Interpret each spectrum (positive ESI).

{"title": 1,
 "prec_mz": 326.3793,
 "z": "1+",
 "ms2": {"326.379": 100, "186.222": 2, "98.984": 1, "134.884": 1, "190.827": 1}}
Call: C22H48N+; most likely C22H48N as [M]+. No structure assigned. Retention time: 115 s. CE 30.

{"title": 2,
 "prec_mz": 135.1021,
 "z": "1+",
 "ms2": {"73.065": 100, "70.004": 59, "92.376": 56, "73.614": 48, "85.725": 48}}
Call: Composition C6H15O3+; not identified further. This scan alone may not settle the call. Retention time: 103 s. CE 30.

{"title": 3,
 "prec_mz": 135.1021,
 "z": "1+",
 "ms2": {"73.065": [100, "C4H9O+"], "110.212": 73}}
Call: Likely 2-(2-Ethoxyethoxy)ethanol, CCOCCOCCO (C6H14O3, [M+H]+). This scan alone may not settle the call. Retention time: 109 s. CE 30.
Structure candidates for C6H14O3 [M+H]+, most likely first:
2-(2-Ethoxyethoxy)ethanol, CCOCCOCCO 76%
other 24%

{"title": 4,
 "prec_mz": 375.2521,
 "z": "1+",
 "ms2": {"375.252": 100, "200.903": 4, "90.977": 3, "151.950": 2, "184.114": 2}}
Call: Composition C21H36NaO4+; not identified further. This ion alone may not settle the call. Retention time: 104 s. CE 30.

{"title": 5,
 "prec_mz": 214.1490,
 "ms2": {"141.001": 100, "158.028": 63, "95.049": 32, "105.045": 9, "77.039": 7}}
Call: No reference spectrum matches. No confident formula. The spectrum may be mixed. Retention time: 110 s. CE 30.

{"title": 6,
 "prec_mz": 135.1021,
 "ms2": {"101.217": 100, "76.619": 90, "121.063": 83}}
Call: Composition C6H15O3+; not identified further. This scan alone may not settle the call. Much of the strong signal is not assigned to this ion. Retention time: 112 s. CE 30.

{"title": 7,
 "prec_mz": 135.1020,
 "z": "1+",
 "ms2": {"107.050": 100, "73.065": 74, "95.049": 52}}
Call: C6H15O3+; most likely C6H14O3 as [M+H]+. No structure assigned. Retention time: 114 s. CE 30.

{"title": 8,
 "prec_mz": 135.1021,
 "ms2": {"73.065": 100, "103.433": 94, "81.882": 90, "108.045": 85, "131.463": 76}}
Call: C6H15O3+; most likely C6H14O3 as [M+H]+. No structure assigned. Much of the strong signal is not assigned to this ion. Retention time: 106 s. CE 30.

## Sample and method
Species: Homo sapiens
Mass spectrometer: Thermo Q Exactive Plus Orbitrap
Material: jejunum lumen supernatant
Method: CSH, positive mode
Time: time point 6
Run details: factor: Time point 6
Study: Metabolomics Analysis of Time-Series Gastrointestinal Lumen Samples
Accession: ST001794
